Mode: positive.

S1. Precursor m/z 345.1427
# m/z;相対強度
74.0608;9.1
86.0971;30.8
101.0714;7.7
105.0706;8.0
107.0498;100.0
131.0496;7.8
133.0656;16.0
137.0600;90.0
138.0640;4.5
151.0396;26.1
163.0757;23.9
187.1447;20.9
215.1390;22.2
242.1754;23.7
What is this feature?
Best ion formula, uncertain: C16H22N2NaO5+. Another ion of the same compound would help confirm this. Confidence 0.63. It comes off at 8.8 min.
Peak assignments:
74.0608 = C3H8NO+
86.0971 = C5H12N+
101.0714 = C4H9N2O+
105.0706 = C8H9+
107.0498 = C7H7O+
131.0496 = C9H7O+
133.0656 = C9H9O+
137.0600 = C8H9O2+
151.0396 = C8H7O3+
163.0757 = C10H11O2+
187.1447 = C9H19N2O2+

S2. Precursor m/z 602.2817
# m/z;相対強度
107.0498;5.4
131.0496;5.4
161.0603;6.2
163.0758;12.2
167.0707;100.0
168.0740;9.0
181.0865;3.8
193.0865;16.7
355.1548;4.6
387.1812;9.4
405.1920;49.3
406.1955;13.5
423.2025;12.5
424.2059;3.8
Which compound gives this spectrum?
Tentatively COc1cc(CC(CO)C(COC2OC(CO)C(O)C(O)C2O)Cc2cc(OC)c(O)c(OC)c2)cc(OC)c1O or a related isomer (C28H40O13, [M+NH4]+). Likely class: Lignan glycosides. Confidence 0.51. It comes off at 8.8 min.
Peak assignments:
107.0498 = C7H7O+
131.0496 = C9H7O+
161.0603 = C10H9O2+
163.0758 = C10H11O2+
167.0707 = C9H11O3+
193.0865 = C11H13O3+
405.1920 = C22H29O7+
423.2025 = C22H31O8+
Structure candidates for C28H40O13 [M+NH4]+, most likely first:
COc1cc(CC(CO)C(COC2OC(CO)C(O)C(O)C2O)Cc2cc(OC)c(O)c(OC)c2)cc(OC)c1O: 23%
COCC(Cc1cc(OC)c(O)c(OC)c1)C(COC1OC(CO)C(O)C(O)C1O)Cc1cc(O)c(O)c(OC)c1: 4%
COc1cc(CC(CO)C(CO)Cc2cc(OC)c(OC3OC(CO)C(O)C(O)C3O)c(OC)c2)cc(OC)c1O: 3%
not listed: 70%

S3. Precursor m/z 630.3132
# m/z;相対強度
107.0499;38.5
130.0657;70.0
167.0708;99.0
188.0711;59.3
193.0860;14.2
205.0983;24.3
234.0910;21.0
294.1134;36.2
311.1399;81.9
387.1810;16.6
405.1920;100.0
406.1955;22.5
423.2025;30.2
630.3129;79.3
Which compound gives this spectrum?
Fragments with one fitting formula: 130.0657 C9H8N+, 107.0499 C7H7O+. Commonly read as 130.0657 (indole methylene), though other structures fit. No formula scored well. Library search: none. It comes off at 8.8 min.

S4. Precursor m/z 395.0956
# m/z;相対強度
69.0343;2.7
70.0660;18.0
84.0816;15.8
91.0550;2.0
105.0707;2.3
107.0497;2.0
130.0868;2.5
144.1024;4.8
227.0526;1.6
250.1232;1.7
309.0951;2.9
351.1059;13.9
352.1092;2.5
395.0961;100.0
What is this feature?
Losses from the precursor: CO2 to 351.1059, C3H2O3 to 309.0951. Fragments with one fitting formula: 144.1024 C7H14NO2+, 130.0868 C6H12NO2+, 107.0497 C7H7O+, 105.0707 C8H9+, 91.0550 C7H7+, 84.0816 C5H10N+, 70.0660 C4H8N+, 69.0343 C4H5O+. Commonly read as 84.0816 (lysine or pipecolate immonium), 70.0660 (proline immonium), though other structures fit. No formula scored well. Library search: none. It comes off at 8.8 min.

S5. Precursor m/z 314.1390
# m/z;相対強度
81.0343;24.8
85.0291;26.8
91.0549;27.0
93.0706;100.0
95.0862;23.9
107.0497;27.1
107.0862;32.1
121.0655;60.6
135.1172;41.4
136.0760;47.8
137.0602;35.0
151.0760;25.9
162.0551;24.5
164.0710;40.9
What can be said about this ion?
Best ion formula, uncertain: C18H20NO4+. Confidence 0.53. It comes off at 8.8 min.
Peak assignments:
81.0343 = C5H5O+
85.0291 = C4H5O2+
91.0549 = C7H7+
93.0706 = C7H9+
95.0862 = C7H11+
107.0497 = C7H7O+
107.0862 = C8H11+
121.0655 = C8H9O+
135.1172 = C10H15+
136.0760 = C8H10NO+
137.0602 = C8H9O2+
151.0760 = C9H11O2+
162.0551 = C9H8NO2+
164.0710 = C9H10NO2+

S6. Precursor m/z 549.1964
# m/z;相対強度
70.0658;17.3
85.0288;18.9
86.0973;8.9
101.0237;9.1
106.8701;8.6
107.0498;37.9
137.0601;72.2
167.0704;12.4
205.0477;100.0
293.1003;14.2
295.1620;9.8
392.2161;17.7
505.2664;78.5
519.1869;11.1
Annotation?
Losses from the precursor: CH2O to 519.1869. Fragments with one fitting formula: 107.0498 C7H7O+, 101.0237 C4H5O3+, 86.0973 C5H12N+, 85.0288 C4H5O2+, 70.0658 C4H8N+. Commonly read as 70.0658 (proline immonium), though other structures fit. No formula scored well. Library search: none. It comes off at 8.8 min.

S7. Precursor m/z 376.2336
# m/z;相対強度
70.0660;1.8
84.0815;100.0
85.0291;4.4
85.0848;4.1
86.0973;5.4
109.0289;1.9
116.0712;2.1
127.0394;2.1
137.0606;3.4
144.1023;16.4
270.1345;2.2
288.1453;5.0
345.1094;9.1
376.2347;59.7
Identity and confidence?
Best ion formula, uncertain: C18H34NO7+. Confidence 0.56. It comes off at 8.8 min.
Peak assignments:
84.0815 = C5H10N+
85.0291 = C4H5O2+
86.0973 = C5H12N+
144.1023 = C7H14NO2+
288.1453 = C13H22NO6+
376.2347 = precursor

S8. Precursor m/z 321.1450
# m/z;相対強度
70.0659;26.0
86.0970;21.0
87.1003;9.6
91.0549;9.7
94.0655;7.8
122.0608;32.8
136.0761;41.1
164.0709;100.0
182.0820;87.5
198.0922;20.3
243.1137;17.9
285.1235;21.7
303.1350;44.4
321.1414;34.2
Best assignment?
Composition C16H21N2O5+; not identified further. A better scan would help confirm this. Confidence 0.96. It comes off at 8.9 min.
Peak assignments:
70.0659 = C4H8N+
86.0970 = C5H12N+
91.0549 = C7H7+
94.0655 = C6H8N+
122.0608 = C7H8NO+
136.0761 = C8H10NO+
164.0709 = C9H10NO2+
182.0820 = C9H12NO3+
198.0922 = C13H12NO+
243.1137 = C14H15N2O2+
303.1350 = C16H19N2O4+

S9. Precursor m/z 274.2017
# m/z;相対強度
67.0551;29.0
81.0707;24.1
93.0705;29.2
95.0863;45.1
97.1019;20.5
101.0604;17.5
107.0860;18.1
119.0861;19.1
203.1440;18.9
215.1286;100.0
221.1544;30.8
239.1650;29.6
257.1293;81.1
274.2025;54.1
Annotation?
Likely formula C14H24O4 ([M+NH4]+, ion C14H28NO4+). Confidence 0.85. It comes off at 8.9 min.
Peak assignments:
67.0551 = C5H7+
81.0707 = C6H9+
93.0705 = C7H9+
95.0863 = C7H11+
97.1019 = C7H13+
101.0604 = C5H9O2+
107.0860 = C8H11+
119.0861 = C9H11+
203.1440 = C14H19O+
215.1286 = C11H19O4+
221.1544 = C14H21O2+
239.1650 = C14H23O3+
274.2025 = precursor

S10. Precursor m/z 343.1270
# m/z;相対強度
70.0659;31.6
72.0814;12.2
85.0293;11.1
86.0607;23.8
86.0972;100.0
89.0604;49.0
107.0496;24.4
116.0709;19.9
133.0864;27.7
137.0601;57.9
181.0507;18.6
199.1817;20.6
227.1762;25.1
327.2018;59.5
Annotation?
Fragments with one fitting formula: 133.0864 C6H13O3+, 116.0709 C5H10NO2+, 107.0496 C7H7O+, 89.0604 C4H9O2+, 86.0972 C5H12N+, 86.0607 C4H8NO+, 85.0293 C4H5O2+, 72.0814 C4H10N+, 70.0659 C4H8N+. Commonly read as 133.0864 (polyethylene glycol unit), 89.0604 (polyethylene glycol unit), 86.0972 (leucine or isoleucine immonium), though other structures fit. No formula scored well. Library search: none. It comes off at 8.9 min.

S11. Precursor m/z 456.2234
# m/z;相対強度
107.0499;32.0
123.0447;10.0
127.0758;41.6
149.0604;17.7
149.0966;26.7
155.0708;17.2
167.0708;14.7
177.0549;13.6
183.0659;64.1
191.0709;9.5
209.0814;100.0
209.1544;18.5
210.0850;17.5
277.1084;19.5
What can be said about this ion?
Fragments with one fitting formula: 155.0708 C8H11O3+, 149.0966 C10H13O+, 127.0758 C7H11O2+, 123.0447 C7H7O2+, 107.0499 C7H7O+. No formula scored well. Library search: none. It comes off at 8.9 min.

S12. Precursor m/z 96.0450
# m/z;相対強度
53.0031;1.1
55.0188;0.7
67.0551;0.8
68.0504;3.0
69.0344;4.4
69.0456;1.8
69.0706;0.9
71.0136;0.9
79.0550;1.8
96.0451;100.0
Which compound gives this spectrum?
Losses from the precursor: HCN to 69.0344, CO to 68.0504. Fragments with one fitting formula: 69.0344 C4H5O+, 68.0504 C4H6N+. No formula scored well. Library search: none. It comes off at 8.9 min.

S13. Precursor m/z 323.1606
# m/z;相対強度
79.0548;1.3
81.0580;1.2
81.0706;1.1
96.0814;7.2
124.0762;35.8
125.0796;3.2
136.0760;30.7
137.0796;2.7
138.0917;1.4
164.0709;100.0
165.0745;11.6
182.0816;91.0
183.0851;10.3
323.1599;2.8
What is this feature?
Best ion formula, uncertain: C16H23N2O5+. Confidence 0.51. It comes off at 8.9 min.
Peak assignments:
96.0814 = C6H10N+
124.0762 = C7H10NO+
136.0760 = C8H10NO+
164.0709 = C9H10NO2+
182.0816 = C9H12NO3+
323.1599 = precursor

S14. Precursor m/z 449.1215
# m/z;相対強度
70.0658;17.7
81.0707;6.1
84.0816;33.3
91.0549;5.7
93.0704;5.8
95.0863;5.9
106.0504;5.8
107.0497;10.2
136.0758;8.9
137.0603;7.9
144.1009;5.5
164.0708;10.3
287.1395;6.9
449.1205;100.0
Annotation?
Fragments with one fitting formula: 107.0497 C7H7O+, 106.0504 C3H8NO3+, 95.0863 C7H11+, 93.0704 C7H9+, 91.0549 C7H7+, 84.0816 C5H10N+, 81.0707 C6H9+, 70.0658 C4H8N+. Commonly read as 91.0549 (benzyl or tropylium), 84.0816 (lysine or pipecolate immonium), 70.0658 (proline immonium), though other structures fit. No formula scored well. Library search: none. It comes off at 8.9 min.

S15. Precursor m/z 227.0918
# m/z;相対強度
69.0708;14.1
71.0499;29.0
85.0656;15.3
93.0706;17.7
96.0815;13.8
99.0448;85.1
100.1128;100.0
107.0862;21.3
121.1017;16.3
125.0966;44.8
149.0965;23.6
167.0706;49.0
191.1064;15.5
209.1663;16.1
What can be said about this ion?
Likely formula C11H14O5 ([M+H]+, ion C11H15O5+). Confidence 0.93. It comes off at 8.9 min.
Peak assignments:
69.0708 = C5H9+
71.0499 = C4H7O+
85.0656 = C5H9O+
93.0706 = C7H9+
99.0448 = C5H7O2+
107.0862 = C8H11+
121.1017 = C9H13+
125.0966 = C8H13O+
149.0965 = C10H13O+
167.0706 = C9H11O3+

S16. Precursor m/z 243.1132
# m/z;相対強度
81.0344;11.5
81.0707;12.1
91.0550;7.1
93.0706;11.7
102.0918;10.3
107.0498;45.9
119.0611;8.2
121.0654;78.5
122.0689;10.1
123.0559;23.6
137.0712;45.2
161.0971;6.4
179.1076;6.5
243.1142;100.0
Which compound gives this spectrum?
Best ion formula, uncertain: C14H15N2O2+. Possibly formed in the source. Confidence 0.79. It comes off at 8.9 min.
Peak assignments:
81.0344 = C5H5O+
81.0707 = C6H9+
91.0550 = C7H7+
93.0706 = C7H9+
107.0498 = C7H7O+
119.0611 = C7H7N2+
121.0654 = C8H9O+
123.0559 = C6H7N2O+
137.0712 = C7H9N2O+
161.0971 = C11H13O+
243.1142 = precursor

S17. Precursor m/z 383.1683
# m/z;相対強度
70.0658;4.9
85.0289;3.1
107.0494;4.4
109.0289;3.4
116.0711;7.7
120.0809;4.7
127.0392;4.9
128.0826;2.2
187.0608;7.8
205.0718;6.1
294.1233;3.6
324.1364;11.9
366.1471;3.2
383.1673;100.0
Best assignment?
Fragments with one fitting formula: 128.0826 C5H10N3O+, 127.0392 C6H7O3+, 120.0809 C8H10N+, 116.0711 C5H10NO2+, 109.0289 C6H5O2+, 107.0494 C7H7O+, 85.0289 C4H5O2+, 70.0658 C4H8N+. Commonly read as 120.0809 (phenylalanine immonium), 70.0658 (proline immonium), though other structures fit. No formula scored well. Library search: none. It comes off at 8.9 min.

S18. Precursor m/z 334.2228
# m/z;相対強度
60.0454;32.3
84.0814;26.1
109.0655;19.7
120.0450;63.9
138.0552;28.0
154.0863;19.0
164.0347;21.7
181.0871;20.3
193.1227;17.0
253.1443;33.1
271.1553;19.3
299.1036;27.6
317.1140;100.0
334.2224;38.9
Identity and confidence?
Best ion formula, uncertain: C16H32NO6+. The call may need more than this one scan. Confidence 0.63. It comes off at 8.9 min.
Peak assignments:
109.0655 = C7H9O+
154.0863 = C8H12NO2+
181.0871 = C10H13O3+
253.1443 = C14H21O4+
271.1553 = C14H23O5+
334.2224 = precursor

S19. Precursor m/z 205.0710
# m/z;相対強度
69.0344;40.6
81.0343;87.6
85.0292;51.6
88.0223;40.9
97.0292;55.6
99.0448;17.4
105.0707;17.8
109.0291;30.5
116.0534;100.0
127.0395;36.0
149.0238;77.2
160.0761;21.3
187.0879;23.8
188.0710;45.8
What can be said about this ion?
Composition C8H13O6+; not identified further. It comes off at 8.9 min.

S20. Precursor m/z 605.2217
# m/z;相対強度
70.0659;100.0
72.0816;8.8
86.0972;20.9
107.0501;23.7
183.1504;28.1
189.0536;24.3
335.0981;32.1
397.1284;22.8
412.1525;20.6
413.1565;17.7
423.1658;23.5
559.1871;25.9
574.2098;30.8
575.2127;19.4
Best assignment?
Losses from the precursor: CH2O to 575.2127. Fragments with one fitting formula: 107.0501 C7H7O+, 86.0972 C5H12N+, 72.0816 C4H10N+, 70.0659 C4H8N+. Commonly read as 86.0972 (leucine or isoleucine immonium), 70.0659 (proline immonium), though other structures fit. No formula scored well. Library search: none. It comes off at 8.9 min.

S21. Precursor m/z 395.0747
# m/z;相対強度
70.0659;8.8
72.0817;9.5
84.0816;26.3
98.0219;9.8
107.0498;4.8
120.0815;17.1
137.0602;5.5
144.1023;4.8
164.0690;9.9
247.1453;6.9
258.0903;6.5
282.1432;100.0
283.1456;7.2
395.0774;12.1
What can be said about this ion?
Fragments with one fitting formula: 120.0815 C8H10N+, 84.0816 C5H10N+, 70.0659 C4H8N+. Commonly read as 120.0815 (phenylalanine immonium), 84.0816 (lysine or pipecolate immonium), though other structures fit. No formula scored well. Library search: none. It comes off at 8.9 min.

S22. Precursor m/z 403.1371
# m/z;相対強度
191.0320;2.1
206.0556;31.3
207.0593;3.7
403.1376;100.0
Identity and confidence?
Tentatively COc1cc(C(O)C(CO)Oc2c(OC)cc(CO)cc2OC)ccc1O or a related isomer (C19H24O8, [M+Na]+). Likely class: Dibenzylbutane lignans. Confidence 0.52. It comes off at 8.9 min.
Peak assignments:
191.0320 = C8H8NaO4+
206.0556 = C9H11NaO4+•
403.1376 = precursor
Structure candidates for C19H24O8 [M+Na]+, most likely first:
COc1cc(C(O)C(CO)Oc2c(OC)cc(CO)cc2OC)ccc1O: 48%
not listed: 52%

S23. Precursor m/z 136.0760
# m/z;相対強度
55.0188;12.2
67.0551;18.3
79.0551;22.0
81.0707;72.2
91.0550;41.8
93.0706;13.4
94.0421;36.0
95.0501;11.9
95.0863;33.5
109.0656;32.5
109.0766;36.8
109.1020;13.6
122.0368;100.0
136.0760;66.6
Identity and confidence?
Composition C8H10NO+; not identified further. Confidence 1.00. It comes off at 9.0 min.
Peak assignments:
55.0188 = C3H3O+
67.0551 = C5H7+
79.0551 = C6H7+
81.0707 = C6H9+
91.0550 = C7H7+
93.0706 = C7H9+
94.0421 = C6H6O+•
95.0501 = C6H7O+
109.0656 = C7H9O+
136.0760 = precursor

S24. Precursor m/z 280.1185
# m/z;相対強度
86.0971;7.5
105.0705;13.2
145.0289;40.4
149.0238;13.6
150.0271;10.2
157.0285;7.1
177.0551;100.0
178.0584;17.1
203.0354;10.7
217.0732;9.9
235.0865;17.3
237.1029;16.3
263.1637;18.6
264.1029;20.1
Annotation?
Best ion formula, uncertain: C14H18NO5+. Confidence 0.70. It comes off at 9.0 min.
Peak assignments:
86.0971 = C5H12N+
105.0705 = C8H9+
145.0289 = C9H5O2+
149.0238 = C8H5O3+
177.0551 = C10H9O3+
203.0354 = C11H7O4+

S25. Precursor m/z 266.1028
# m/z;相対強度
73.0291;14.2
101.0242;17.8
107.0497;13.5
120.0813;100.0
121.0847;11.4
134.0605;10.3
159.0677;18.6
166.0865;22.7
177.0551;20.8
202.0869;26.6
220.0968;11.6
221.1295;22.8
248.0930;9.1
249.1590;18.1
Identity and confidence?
[M+H]+ of C13H15NO5; best candidate, uncertain: N-succinyl-phenylalanine, O=C(O)CCC(=O)NC(Cc1ccccc1)C(=O)O. Likely class: Carboxylic acids and derivatives. Confidence 0.69. It comes off at 9.0 min.
Peak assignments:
73.0291 = C3H5O2+
101.0242 = C4H5O3+
107.0497 = C7H7O+
120.0813 = C8H10N+
134.0605 = C8H8NO+
166.0865 = C9H12NO2+
177.0551 = C10H9O3+
202.0869 = C12H12NO2+
248.0930 = C13H14NO4+
Structure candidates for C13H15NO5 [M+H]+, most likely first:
N-succinyl-phenylalanine, O=C(O)CCC(=O)NC(Cc1ccccc1)C(=O)O: 69%
not listed: 31%

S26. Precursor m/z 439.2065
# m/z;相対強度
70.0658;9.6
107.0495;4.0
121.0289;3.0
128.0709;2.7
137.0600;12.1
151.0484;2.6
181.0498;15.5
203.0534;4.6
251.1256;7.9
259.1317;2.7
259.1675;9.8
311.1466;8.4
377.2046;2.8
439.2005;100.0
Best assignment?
Fragments with one fitting formula: 128.0709 C6H10NO2+, 107.0495 C7H7O+, 70.0658 C4H8N+. Commonly read as 70.0658 (proline immonium), though other structures fit. No formula scored well. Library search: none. It comes off at 9.0 min.

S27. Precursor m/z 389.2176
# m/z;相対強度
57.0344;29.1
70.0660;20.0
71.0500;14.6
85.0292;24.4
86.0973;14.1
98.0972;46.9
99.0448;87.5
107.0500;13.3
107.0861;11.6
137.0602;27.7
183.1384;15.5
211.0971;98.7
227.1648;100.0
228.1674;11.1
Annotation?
Losses from the precursor: C6H10O5 to 227.1648. Fragments with one fitting formula: 107.0861 C8H11+, 107.0500 C7H7O+, 99.0448 C5H7O2+, 98.0972 C6H12N+, 86.0973 C5H12N+, 85.0292 C4H5O2+, 71.0500 C4H7O+, 70.0660 C4H8N+. Commonly read as 70.0660 (proline immonium), though other structures fit. No formula scored well. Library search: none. It comes off at 9.0 min.

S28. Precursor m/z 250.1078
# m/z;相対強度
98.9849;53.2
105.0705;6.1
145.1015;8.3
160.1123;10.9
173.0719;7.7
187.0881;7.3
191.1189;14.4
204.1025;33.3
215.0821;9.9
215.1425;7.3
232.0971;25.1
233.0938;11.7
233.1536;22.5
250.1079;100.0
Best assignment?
Losses from the precursor: H2O to 232.0971, CH2O2 to 204.1025. Fragments with one fitting formula: 145.1015 C11H13+, 105.0705 C8H9+. No formula scored well. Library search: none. It comes off at 9.0 min.

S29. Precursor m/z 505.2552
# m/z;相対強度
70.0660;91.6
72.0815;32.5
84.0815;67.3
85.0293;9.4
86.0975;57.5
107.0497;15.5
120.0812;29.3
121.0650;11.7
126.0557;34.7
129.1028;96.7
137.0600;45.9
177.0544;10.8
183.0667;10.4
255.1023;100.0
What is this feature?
Fragments with one fitting formula: 129.1028 C6H13N2O+, 126.0557 C6H8NO2+, 121.0650 C8H9O+, 120.0812 C8H10N+, 107.0497 C7H7O+, 85.0293 C4H5O2+, 84.0815 C5H10N+, 72.0815 C4H10N+, 70.0660 C4H8N+. Commonly read as 120.0812 (phenylalanine immonium), 84.0815 (lysine or pipecolate immonium), 70.0660 (proline immonium), though other structures fit. Tentative formulas, best first: C26H37N2O8+, score 0.45. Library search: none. It comes off at 9.0 min.

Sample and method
Source: Cyrtopodium glutiniferum
Instrument: Q Exactive Plus
Preparation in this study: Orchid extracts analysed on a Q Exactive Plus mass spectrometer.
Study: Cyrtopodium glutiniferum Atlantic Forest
